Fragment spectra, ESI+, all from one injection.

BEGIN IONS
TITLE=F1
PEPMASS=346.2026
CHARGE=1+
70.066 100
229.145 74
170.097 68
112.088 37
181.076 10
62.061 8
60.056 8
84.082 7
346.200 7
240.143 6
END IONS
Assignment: Formula candidates: C21H24N5+, score 0.72. If C21H24N5+: fragments: 229.145 C13H17N4+, 181.076 C12H9N2+, 170.097 C12H12N+, 112.088 C5H10N3+, 84.082 C5H10N+, 70.066 C4H8N+. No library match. RT 10.4 min.

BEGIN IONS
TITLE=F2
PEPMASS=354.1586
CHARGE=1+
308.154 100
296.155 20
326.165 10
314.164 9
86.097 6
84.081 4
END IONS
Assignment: Precursor loses CO to 326.165, CH2O2 to 308.154. Fragments with one fitting formula: 86.097 C5H12N+. Formula candidates: C14H28NO7S+, score 0.30. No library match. RT 9.8 min.

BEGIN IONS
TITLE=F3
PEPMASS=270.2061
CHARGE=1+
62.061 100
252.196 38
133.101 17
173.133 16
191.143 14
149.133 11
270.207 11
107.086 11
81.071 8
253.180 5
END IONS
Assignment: Tentatively the lipid NAE 13:2;O (C15H27NO3, [M+H]+). RT 9.8 min.
Peak assignments: 62.061 C2H8NO+; 81.071 C6H9+; 107.086 C8H11+; 133.101 C10H13+; 149.133 C11H17+; 173.133 C13H17+; 191.143 C13H19O+; 252.196 C15H26NO2+; 253.180 C15H25O3+; 270.207 precursor

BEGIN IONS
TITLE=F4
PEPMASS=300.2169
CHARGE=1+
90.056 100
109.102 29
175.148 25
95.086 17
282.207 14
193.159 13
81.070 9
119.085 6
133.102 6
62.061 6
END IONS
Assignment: Tentatively the lipid FA 13:1;O amide of alanine (C16H29NO4, [M+H]+). RT 10.4 min.
Peak assignments: 62.061 C2H8NO+; 81.070 C6H9+; 90.056 C3H8NO2+; 95.086 C7H11+; 109.102 C8H13+; 119.085 C9H11+; 133.102 C10H13+; 175.148 C13H19+; 193.159 C13H21O+; 282.207 C16H28NO3+

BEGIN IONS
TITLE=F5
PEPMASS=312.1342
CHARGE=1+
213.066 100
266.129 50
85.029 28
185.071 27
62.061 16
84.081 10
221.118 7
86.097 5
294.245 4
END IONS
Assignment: [M+H]+ of C17H17N3O3, probably CC(C)C(NC(=O)c1cc2c(cn1)[nH]c1ccccc12)C(=O)O. RT 10.5 min.
Possible structures for C17H17N3O3 [M+H]+ (probability): CC(C)C(NC(=O)c1cc2c(cn1)[nH]c1ccccc12)C(=O)O (73%); not listed (27%)
Peak assignments: 62.061 C2H8NO+; 84.081 C5H10N+; 85.029 C4H5O2+; 86.097 C5H12N+; 185.071 C11H9N2O+; 213.066 C12H9N2O2+

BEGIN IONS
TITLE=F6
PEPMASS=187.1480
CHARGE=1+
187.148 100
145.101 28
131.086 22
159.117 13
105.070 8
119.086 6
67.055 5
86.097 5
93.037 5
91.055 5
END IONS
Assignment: Precursor loses C2H4 to 159.117, C3H6 to 145.101, C4H8 to 131.086, C5H8 to 119.086. Fragments with one fitting formula: 145.101 C11H13+, 131.086 C10H11+, 119.086 C9H11+, 105.070 C8H9+, 91.055 C7H7+. Often a marker: 91.055 (benzyl or tropylium); isomers are possible. No confident formula. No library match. RT 10.3 min.

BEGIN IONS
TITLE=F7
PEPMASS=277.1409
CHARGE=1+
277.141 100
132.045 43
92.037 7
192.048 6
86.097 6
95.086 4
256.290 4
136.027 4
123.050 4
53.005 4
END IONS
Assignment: Fragments with one fitting formula: 95.086 C7H11+, 86.097 C5H12N+. No confident formula. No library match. RT 10.2 min.

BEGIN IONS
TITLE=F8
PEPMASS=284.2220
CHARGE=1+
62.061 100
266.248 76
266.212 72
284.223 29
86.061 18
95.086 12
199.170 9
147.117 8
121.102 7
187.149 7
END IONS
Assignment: Ion C16H30NO3+, likely [M+H]+ of C16H29NO3; structure open. RT 9.9 min.
Peak assignments: 62.061 C2H8NO+; 86.061 C4H8NO+; 95.086 C7H11+; 121.102 C9H13+; 147.117 C11H15+; 187.149 C14H19+; 199.170 C12H23O2+; 266.212 C16H28NO2+; 284.223 precursor

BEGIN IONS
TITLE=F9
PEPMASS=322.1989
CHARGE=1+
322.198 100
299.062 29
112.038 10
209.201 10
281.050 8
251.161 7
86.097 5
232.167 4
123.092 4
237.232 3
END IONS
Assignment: Fragments with one fitting formula: 123.092 C7H11N2+, 86.097 C5H12N+. Often a marker: 86.097 (leucine or isoleucine immonium); isomers are possible. No confident formula. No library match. RT 10.4 min.

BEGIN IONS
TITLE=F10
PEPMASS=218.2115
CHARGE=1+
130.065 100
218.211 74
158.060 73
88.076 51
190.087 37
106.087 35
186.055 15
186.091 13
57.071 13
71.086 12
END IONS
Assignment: Composition C12H28NO2+; not identified further. Some main peaks are unassigned, so the spectrum may be mixed. RT 10.1 min.

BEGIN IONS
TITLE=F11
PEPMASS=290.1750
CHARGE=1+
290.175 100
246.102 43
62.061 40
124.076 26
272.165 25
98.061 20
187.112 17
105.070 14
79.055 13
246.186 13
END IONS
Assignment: Composition C17H24NO3+; not identified further. RT 10.2 min.
Peak assignments: 62.061 C2H8NO+; 79.055 C6H7+; 98.061 C5H8NO+; 105.070 C8H9+; 124.076 C7H10NO+; 246.186 C16H24NO+; 290.175 precursor

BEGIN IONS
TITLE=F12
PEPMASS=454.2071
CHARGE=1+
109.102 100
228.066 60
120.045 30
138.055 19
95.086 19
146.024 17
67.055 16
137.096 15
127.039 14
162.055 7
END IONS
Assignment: Ion formula probably C22H32NO9+. RT 10.0 min.
Peak assignments: 67.055 C5H7+; 95.086 C7H11+; 109.102 C8H13+; 127.039 C6H7O3+; 137.096 C9H13O+; 162.055 C9H8NO2+; 228.066 C13H10NO3+

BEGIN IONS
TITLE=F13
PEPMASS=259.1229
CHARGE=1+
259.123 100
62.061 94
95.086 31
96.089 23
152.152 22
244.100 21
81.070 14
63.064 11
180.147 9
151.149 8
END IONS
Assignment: Ion formula probably C18H15N2+. The call may need more than this one scan. RT 10.5 min.

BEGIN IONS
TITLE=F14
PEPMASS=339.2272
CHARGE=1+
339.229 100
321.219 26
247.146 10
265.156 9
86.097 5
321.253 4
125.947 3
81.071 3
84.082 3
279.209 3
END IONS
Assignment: Precursor loses H2O to 321.219. Formula candidates: C18H31N2O4+, score 0.88. If right, neutral C18H30N2O4, [M+H]+. If C18H31N2O4+: assigned ions: 321.219 C18H29N2O3+, 279.209 C16H27N2O2+, 265.156 C14H21N2O3+, 86.097 C5H12N+, 84.082 C5H10N+, 81.071 C6H9+. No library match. RT 10.0 min.

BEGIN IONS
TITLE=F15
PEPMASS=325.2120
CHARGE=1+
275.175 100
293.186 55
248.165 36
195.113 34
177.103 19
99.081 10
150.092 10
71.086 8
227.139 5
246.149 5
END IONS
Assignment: Ion C17H29N2O4+, likely [M+H]+ of C17H28N2O4; structure open. RT 10.3 min.
Peak assignments: 71.086 C5H11+; 99.081 C6H11O+; 150.092 C9H12NO+; 177.103 C10H13N2O+; 195.113 C10H15N2O2+; 248.165 C15H22NO2+; 293.186 C16H25N2O3+

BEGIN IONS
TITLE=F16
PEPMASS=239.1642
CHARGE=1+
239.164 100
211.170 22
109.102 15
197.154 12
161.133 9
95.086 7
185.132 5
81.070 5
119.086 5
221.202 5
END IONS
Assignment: Precursor loses CO to 211.170, C2H2O to 197.154, 3 H2O to 185.132. Fragments with one fitting formula: 161.133 C12H17+, 119.086 C9H11+, 109.102 C8H13+, 95.086 C7H11+, 81.070 C6H9+. No confident formula. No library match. RT 10.4 min.

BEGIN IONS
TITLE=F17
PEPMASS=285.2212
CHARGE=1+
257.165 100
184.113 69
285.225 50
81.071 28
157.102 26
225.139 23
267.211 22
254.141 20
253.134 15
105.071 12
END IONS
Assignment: Composition C20H29O+; not identified further. RT 10.4 min.

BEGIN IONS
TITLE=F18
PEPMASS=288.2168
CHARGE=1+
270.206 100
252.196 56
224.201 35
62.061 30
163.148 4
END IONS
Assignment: Composition C15H30NO4+; not identified further. RT 10.3 min.
Peak assignments: 62.061 C2H8NO+; 163.148 C12H19+; 224.201 C14H26NO+; 252.196 C15H26NO2+

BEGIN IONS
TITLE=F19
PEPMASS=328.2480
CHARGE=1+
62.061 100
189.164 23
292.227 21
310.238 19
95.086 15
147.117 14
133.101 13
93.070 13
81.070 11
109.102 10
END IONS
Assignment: Tentatively the lipid NAE 16:2;O2 (C18H33NO4, [M+H]+). RT 9.9 min.
Peak assignments: 62.061 C2H8NO+; 81.070 C6H9+; 93.070 C7H9+; 95.086 C7H11+; 109.102 C8H13+; 133.101 C10H13+; 147.117 C11H15+

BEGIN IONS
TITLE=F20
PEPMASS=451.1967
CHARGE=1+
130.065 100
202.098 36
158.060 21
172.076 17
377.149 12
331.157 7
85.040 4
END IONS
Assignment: Fragments with one fitting formula: 158.060 C10H8NO+, 130.065 C9H8N+. Often a marker: 130.065 (indole methylene); isomers are possible. No confident formula. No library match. RT 10.3 min.

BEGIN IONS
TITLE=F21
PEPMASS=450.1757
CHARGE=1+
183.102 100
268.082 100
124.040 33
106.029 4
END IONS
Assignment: Ion formula probably C22H28NO9+. RT 10.1 min.
Peak assignments: 106.029 C6H4NO+; 124.040 C6H6NO2+; 183.102 C10H15O3+

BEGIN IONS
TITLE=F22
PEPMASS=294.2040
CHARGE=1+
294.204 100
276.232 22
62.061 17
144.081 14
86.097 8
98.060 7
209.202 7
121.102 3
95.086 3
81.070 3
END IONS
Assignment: Composition C15H29NNaO3+; not identified further. Another ion of the same compound would help confirm this. RT 9.9 min.

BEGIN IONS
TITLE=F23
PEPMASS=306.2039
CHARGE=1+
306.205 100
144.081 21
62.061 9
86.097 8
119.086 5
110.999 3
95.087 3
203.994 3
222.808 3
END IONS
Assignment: Tentatively the lipid NAE 14:2;O (C16H29NO3, [M+Na]+). Another ion of the same compound would help confirm this. RT 10.4 min.
Peak assignments: 62.061 C2H8NO+; 86.097 C5H12N+; 95.087 C7H11+; 119.086 C9H11+; 144.081 C10H10N+; 306.205 precursor

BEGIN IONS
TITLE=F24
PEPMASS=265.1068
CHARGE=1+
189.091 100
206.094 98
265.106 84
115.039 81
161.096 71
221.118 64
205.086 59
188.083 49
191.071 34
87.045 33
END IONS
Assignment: Precursor loses CO2 to 221.118, C2H4O2 to 205.086. Fragments with one fitting formula: 161.096 C11H13O+, 115.039 C5H7O3+, 87.045 C4H7O2+. No confident formula. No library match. RT 9.8 min.

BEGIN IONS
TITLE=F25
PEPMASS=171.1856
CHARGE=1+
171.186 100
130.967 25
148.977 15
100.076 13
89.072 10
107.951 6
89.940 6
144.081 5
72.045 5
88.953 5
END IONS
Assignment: No confident formula. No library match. RT 10.4 min.

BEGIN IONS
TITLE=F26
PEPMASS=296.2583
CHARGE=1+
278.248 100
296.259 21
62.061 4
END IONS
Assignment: Composition C18H34NO2+; not identified further. RT 10.4 min.

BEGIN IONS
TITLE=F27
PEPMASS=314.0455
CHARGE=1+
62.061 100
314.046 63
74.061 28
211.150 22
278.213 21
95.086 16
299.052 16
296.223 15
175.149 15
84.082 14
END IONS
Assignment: Ion C14H13NNaO4S+, likely [M+Na]+ of C14H13NO4S; structure open. Another ion of the same compound would help confirm this. RT 10.3 min.
Peak assignments: 62.061 C2H8NO+; 74.061 C3H8NO+; 314.046 precursor

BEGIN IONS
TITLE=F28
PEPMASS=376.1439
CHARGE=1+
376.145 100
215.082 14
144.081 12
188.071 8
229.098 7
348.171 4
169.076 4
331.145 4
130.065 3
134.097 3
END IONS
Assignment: Fragments with one fitting formula: 144.081 C10H10N+, 134.097 C9H12N+, 130.065 C9H8N+. Often a marker: 130.065 (indole methylene); isomers are possible. No confident formula. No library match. RT 9.8 min.

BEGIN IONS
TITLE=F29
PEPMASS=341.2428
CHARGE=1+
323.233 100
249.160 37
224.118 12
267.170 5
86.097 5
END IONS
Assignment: Precursor loses H2O to 323.233. Fragments with one fitting formula: 86.097 C5H12N+. No confident formula. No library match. RT 9.9 min.

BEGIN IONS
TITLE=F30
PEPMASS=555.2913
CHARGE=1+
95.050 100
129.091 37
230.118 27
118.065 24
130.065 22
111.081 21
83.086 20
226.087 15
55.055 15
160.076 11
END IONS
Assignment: Ion formula probably C27H43N2O10+. RT 10.0 min.
Peak assignments: 55.055 C4H7+; 83.086 C6H11+; 95.050 C6H7O+; 111.081 C7H11O+; 118.065 C8H8N+; 129.091 C7H13O2+; 130.065 C9H8N+; 160.076 C10H10NO+; 226.087 C14H12NO2+; 230.118 C14H16NO2+

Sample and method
Organism: Caenorhabditis elegans
Instrument: Q Exactive HF
Material: spent medium (exo-metabolome)
Method: MS2 acquisition: top5
Genotype: glo-1 null mutant
Dataset: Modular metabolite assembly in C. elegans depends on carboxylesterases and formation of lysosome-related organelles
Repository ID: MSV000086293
